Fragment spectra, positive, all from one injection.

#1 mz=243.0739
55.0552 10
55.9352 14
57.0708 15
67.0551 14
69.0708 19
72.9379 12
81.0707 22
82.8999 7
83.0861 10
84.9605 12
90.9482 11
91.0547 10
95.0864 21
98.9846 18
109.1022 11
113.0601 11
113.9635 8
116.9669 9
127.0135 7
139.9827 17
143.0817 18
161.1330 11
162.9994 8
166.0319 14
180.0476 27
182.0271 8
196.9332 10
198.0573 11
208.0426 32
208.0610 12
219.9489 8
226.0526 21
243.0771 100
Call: Small ions: 143.0817 C6H11N2O2+, 95.0864 C7H11+, 91.0547 C7H7+, 81.0707 C6H9+, 69.0708 C5H9+, 67.0551 C5H7+, 57.0708 C4H9+, 55.0552 C4H7+. Commonly read as 91.0547 (benzyl or tropylium), though other structures fit. Formula: undetermined. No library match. Retention 92 s.

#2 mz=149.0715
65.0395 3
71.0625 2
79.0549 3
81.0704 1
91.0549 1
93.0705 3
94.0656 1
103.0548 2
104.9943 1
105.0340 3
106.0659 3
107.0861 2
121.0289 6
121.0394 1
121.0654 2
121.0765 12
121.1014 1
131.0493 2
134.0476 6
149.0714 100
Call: C8H9N2O+; most likely C8H8N2O as [M+H]+. No structure assigned. Estimated probability 0.77. Retention 143 s.
Assigned peaks: m/z 65.0395 C5H5+ (loss of C3H4N2O); m/z 79.0549 C6H7+ (loss of C2H2N2O); m/z 81.0704 C6H9+ (loss of C2N2O); m/z 91.0549 C7H7+ (loss of CH2N2O); m/z 93.0705 C7H9+ (loss of CN2O); m/z 94.0656 C6H8N+ (loss of C2HNO); m/z 105.0340 C7H5O+ (loss of CH4N2); m/z 106.0659 C7H8N+ (loss of HNCO); m/z 121.0394 C6H5N2O+ (loss of C2H4); m/z 121.0765 C7H9N2+ (loss of CO); m/z 134.0476 C7H6N2O+•; m/z 149.0714 precursor
Ranked candidates for C8H8N2O [M+H]+: 0.21 5-methyl-1,3-dihydrobenzimidazol-2-one, Cc1ccc2[nH]c(=O)[nH]c2c1; 0.07 4-methyl-1,3-dihydrobenzimidazol-2-one, Cc1cccc2[nH]c(=O)[nH]c12; 0.72 other

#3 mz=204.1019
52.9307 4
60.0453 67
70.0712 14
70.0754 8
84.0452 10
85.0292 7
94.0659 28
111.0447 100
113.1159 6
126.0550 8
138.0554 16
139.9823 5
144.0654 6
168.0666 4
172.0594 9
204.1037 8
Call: [M+H]+ of C12H13NO2; best candidate, uncertain: [5-(anilinomethyl)furan-2-yl]methanol, OCc1ccc(CNc2ccccc2)o1. Estimated probability 0.51. Retention 149 s.
Assigned peaks: m/z 60.0453 C2H6NO+ (loss of C10H8O); m/z 84.0452 C4H6NO+ (loss of C8H8O); m/z 85.0292 C4H5O2+ (loss of C8H9N); m/z 94.0659 C6H8N+ (loss of C6H6O2); m/z 111.0447 C6H7O2+ (loss of C6H7N); m/z 126.0550 C6H8NO2+ (loss of C6H6); m/z 138.0554 C7H8NO2+ (loss of C5H6); m/z 204.1037 precursor
Ranked candidates for C12H13NO2 [M+H]+: 0.51 [5-(anilinomethyl)furan-2-yl]methanol, OCc1ccc(CNc2ccccc2)o1; 0.04 3-[(phenylamino)methylidene]pentane-2,4-dione, CC(=O)C(=CNc1ccccc1)C(C)=O; 0.45 other

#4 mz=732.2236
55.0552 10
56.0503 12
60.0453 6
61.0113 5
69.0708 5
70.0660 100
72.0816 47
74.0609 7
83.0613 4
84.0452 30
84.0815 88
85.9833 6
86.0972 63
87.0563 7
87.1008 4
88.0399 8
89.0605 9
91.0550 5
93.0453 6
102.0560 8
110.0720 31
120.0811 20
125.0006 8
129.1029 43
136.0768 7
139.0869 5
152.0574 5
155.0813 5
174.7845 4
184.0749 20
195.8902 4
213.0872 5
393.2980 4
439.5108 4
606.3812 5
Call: Small ions: 136.0768 C8H10NO+, 129.1029 C6H13N2O+, 120.0811 C8H10N+, 110.0720 C5H8N3+, 102.0560 C4H8NO2+, 93.0453 C5H5N2+, 91.0550 C7H7+, 89.0605 C4H9O2+, 88.0399 C3H6NO2+, 87.0563 C3H7N2O+, 86.0972 C5H12N+, 84.0815 C5H10N+, 84.0452 C4H6NO+, 74.0609 C3H8NO+, 72.0816 C4H10N+, 70.0660 C4H8N+, 69.0708 C5H9+, 60.0453 C2H6NO+, 56.0503 C3H6N+, 55.0552 C4H7+. Commonly read as 120.0811 (phenylalanine immonium), 110.0720 (histidine immonium), 84.0815 (lysine or pipecolate immonium), though other structures fit. Formula candidates: C33H38N3O16+ (94% of fragment height). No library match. Retention 152 s.

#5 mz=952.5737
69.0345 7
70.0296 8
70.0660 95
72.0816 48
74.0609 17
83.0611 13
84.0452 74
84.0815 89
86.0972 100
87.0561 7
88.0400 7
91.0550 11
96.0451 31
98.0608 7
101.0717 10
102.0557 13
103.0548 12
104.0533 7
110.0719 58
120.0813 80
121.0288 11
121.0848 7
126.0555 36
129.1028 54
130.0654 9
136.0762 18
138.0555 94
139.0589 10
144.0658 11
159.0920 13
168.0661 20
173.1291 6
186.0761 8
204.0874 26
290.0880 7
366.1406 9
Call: Small ions: 159.0920 C10H11N2+, 144.0658 C6H10NO3+, 130.0654 C9H8N+, 129.1028 C6H13N2O+, 126.0555 C6H8NO2+, 120.0813 C8H10N+, 110.0719 C5H8N3+, 103.0548 C8H7+, 102.0557 C4H8NO2+, 101.0717 C4H9N2O+, 98.0608 C5H8NO+, 96.0451 C5H6NO+, 91.0550 C7H7+, 88.0400 C3H6NO2+, 87.0561 C3H7N2O+, 86.0972 C5H12N+, 84.0815 C5H10N+, 84.0452 C4H6NO+, 83.0611 C4H7N2+, 74.0609 C3H8NO+, 72.0816 C4H10N+, 70.0660 C4H8N+, 70.0296 C3H4NO+, 69.0345 C4H5O+. Commonly read as 120.0813 (phenylalanine immonium), 110.0719 (histidine immonium), 86.0972 (leucine or isoleucine immonium), though other structures fit. Formula: undetermined. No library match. Retention 153 s.

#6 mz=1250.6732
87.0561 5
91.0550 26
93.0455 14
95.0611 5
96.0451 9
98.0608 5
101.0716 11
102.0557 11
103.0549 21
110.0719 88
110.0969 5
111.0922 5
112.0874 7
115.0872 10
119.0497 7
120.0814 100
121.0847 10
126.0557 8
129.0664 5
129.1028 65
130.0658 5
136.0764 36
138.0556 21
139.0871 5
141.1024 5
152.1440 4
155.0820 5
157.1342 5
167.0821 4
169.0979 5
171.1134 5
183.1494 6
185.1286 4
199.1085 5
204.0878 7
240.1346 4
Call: Small ions: 138.0556 C7H8NO2+, 136.0764 C8H10NO+, 129.1028 C6H13N2O+, 129.0664 C5H9N2O2+, 126.0557 C6H8NO2+, 120.0814 C8H10N+, 115.0872 C5H11N2O+, 112.0874 C5H10N3+, 111.0922 C6H11N2+, 110.0719 C5H8N3+, 103.0549 C8H7+, 102.0557 C4H8NO2+, 101.0716 C4H9N2O+, 98.0608 C5H8NO+, 96.0451 C5H6NO+, 95.0611 C5H7N2+, 93.0455 C5H5N2+, 91.0550 C7H7+. Commonly read as 136.0764 (tyrosine immonium), 120.0814 (phenylalanine immonium), 110.0719 (histidine immonium), though other structures fit. Formula: undetermined. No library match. Retention 154 s.

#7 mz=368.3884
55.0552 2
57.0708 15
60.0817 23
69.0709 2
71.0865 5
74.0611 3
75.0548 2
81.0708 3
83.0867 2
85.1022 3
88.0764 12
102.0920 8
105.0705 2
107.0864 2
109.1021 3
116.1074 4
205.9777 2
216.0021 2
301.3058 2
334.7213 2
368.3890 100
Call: Tentatively tetracosanamide, CCCCCCCCCCCCCCCCCCCCCCCC(N)=O or a related isomer (C24H49NO, [M+H]+). Class: Fatty Acyls. Estimated probability 0.51. Retention 234 s.
Assigned peaks: m/z 55.0552 C4H7+; m/z 57.0708 C4H9+; m/z 60.0817 C3H10N+; m/z 69.0709 C5H9+; m/z 71.0865 C5H11+; m/z 74.0611 C3H8NO+; m/z 81.0708 C6H9+; m/z 83.0867 C6H11+; m/z 85.1022 C6H13+; m/z 88.0764 C4H10NO+; m/z 102.0920 C5H12NO+; m/z 107.0864 C8H11+; m/z 109.1021 C8H13+; m/z 116.1074 C6H14NO+; m/z 368.3890 precursor
Ranked candidates for C24H49NO [M+H]+: 0.38 tetracosanamide, CCCCCCCCCCCCCCCCCCCCCCCC(N)=O; 0.62 other

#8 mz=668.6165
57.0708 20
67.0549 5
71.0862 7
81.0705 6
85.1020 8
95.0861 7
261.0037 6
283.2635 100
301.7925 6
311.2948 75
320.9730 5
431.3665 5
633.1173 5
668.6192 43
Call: Small ions: 95.0861 C7H11+, 85.1020 C6H13+, 81.0705 C6H9+, 71.0862 C5H11+, 67.0549 C5H7+, 57.0708 C4H9+. Formula: undetermined. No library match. Retention 250 s.

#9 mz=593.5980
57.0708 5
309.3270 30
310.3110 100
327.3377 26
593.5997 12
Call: Likely CCCCCCCCCCCCCCCCCC(=O)NCCNC(=O)CCCCCCCCCCCCCCCCC or a close isomer (C38H76N2O2, [M+H]+). Class: Fatty Acyls. Estimated probability 0.75. Retention 298 s.
Assigned peaks: m/z 57.0708 C4H9+; m/z 310.3110 C20H40NO+; m/z 327.3377 C20H43N2O+; m/z 593.5997 precursor
Ranked candidates for C38H76N2O2 [M+H]+: 0.75 CCCCCCCCCCCCCCCCCC(=O)NCCNC(=O)CCCCCCCCCCCCCCCCC; 0.25 other

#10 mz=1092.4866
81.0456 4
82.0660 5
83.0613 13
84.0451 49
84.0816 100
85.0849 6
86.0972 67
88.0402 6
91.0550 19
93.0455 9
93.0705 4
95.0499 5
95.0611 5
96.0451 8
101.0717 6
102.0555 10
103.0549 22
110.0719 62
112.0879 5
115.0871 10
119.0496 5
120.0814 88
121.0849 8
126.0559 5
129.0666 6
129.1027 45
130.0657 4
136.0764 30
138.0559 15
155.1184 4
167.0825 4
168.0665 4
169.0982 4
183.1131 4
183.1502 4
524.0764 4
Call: Small ions: 138.0559 C7H8NO2+, 136.0764 C8H10NO+, 129.0666 C5H9N2O2+, 120.0814 C8H10N+, 115.0871 C5H11N2O+, 112.0879 C5H10N3+, 110.0719 C5H8N3+, 103.0549 C8H7+, 102.0555 C4H8NO2+, 101.0717 C4H9N2O+, 96.0451 C5H6NO+, 93.0455 C5H5N2+, 91.0550 C7H7+, 88.0402 C3H6NO2+, 86.0972 C5H12N+, 84.0816 C5H10N+, 84.0451 C4H6NO+, 83.0613 C4H7N2+, 82.0660 C5H8N+. Commonly read as 136.0764 (tyrosine immonium), 120.0814 (phenylalanine immonium), 110.0719 (histidine immonium), though other structures fit. Formula: undetermined. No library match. Retention 358 s.

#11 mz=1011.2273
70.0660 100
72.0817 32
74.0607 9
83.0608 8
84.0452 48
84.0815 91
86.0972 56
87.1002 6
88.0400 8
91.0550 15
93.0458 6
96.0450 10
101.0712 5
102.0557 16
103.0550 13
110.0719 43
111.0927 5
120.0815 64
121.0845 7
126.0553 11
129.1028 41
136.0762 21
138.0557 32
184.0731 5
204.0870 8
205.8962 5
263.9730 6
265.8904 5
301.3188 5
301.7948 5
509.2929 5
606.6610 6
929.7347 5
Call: Small ions: 138.0557 C7H8NO2+, 129.1028 C6H13N2O+, 120.0815 C8H10N+, 111.0927 C6H11N2+, 110.0719 C5H8N3+, 103.0550 C8H7+, 102.0557 C4H8NO2+, 101.0712 C4H9N2O+, 96.0450 C5H6NO+, 93.0458 C5H5N2+, 91.0550 C7H7+, 88.0400 C3H6NO2+, 86.0972 C5H12N+, 84.0815 C5H10N+, 84.0452 C4H6NO+, 83.0608 C4H7N2+, 74.0607 C3H8NO+, 72.0817 C4H10N+, 70.0660 C4H8N+. Commonly read as 120.0815 (phenylalanine immonium), 110.0719 (histidine immonium), 84.0815 (lysine or pipecolate immonium), though other structures fit. Formula: undetermined. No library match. Retention 359 s.

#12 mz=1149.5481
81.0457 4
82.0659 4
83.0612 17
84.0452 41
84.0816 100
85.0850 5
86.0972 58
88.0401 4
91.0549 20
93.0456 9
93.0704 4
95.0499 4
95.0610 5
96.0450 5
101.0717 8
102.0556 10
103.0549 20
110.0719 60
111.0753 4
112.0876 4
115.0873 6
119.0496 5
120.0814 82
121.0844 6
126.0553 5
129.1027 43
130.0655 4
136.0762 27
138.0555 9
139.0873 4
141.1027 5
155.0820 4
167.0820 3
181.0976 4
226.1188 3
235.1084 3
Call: Small ions: 138.0555 C7H8NO2+, 136.0762 C8H10NO+, 120.0814 C8H10N+, 115.0873 C5H11N2O+, 110.0719 C5H8N3+, 103.0549 C8H7+, 102.0556 C4H8NO2+, 101.0717 C4H9N2O+, 95.0610 C5H7N2+, 93.0456 C5H5N2+, 91.0549 C7H7+, 86.0972 C5H12N+, 84.0816 C5H10N+, 84.0452 C4H6NO+, 83.0612 C4H7N2+. Commonly read as 136.0762 (tyrosine immonium), 120.0814 (phenylalanine immonium), 110.0719 (histidine immonium), though other structures fit. Formula: undetermined. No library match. Retention 360 s.

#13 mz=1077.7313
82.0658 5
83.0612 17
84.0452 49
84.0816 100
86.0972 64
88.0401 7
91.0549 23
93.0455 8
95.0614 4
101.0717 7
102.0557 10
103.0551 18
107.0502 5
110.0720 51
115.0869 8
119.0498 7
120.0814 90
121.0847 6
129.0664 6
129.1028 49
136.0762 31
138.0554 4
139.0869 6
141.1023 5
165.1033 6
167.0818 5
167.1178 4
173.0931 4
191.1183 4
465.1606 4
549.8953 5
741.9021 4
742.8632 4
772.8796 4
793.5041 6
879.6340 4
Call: Small ions: 165.1033 C9H13N2O+, 136.0762 C8H10NO+, 129.1028 C6H13N2O+, 129.0664 C5H9N2O2+, 120.0814 C8H10N+, 115.0869 C5H11N2O+, 110.0720 C5H8N3+, 103.0551 C8H7+, 102.0557 C4H8NO2+, 101.0717 C4H9N2O+, 93.0455 C5H5N2+, 91.0549 C7H7+, 88.0401 C3H6NO2+, 86.0972 C5H12N+, 84.0816 C5H10N+, 84.0452 C4H6NO+, 83.0612 C4H7N2+, 82.0658 C5H8N+. Commonly read as 136.0762 (tyrosine immonium), 120.0814 (phenylalanine immonium), 110.0720 (histidine immonium), though other structures fit. Formula: undetermined. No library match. Retention 362 s.

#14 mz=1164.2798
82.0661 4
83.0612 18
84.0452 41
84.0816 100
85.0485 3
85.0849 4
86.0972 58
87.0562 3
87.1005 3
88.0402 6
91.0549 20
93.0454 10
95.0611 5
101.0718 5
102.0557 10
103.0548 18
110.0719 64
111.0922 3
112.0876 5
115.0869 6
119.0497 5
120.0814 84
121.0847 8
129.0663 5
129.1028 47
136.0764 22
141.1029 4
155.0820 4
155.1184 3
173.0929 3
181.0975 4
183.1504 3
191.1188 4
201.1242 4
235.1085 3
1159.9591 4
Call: Small ions: 136.0764 C8H10NO+, 129.1028 C6H13N2O+, 120.0814 C8H10N+, 115.0869 C5H11N2O+, 110.0719 C5H8N3+, 103.0548 C8H7+, 102.0557 C4H8NO2+, 101.0718 C4H9N2O+, 95.0611 C5H7N2+, 93.0454 C5H5N2+, 91.0549 C7H7+, 88.0402 C3H6NO2+, 86.0972 C5H12N+, 84.0816 C5H10N+, 84.0452 C4H6NO+, 83.0612 C4H7N2+. Commonly read as 136.0764 (tyrosine immonium), 120.0814 (phenylalanine immonium), 110.0719 (histidine immonium), though other structures fit. Formula: undetermined. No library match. Retention 363 s.

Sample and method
Organism or sample type: Mus musculus
Instrument: Q Exactive Plus
Latitude and longitude as deposited: 35.19 N, 97.44 W
Material: lung tissue
Extract: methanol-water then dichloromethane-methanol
Health: healthy
Method: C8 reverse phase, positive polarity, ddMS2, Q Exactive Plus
Treatment: uninfected control
Project: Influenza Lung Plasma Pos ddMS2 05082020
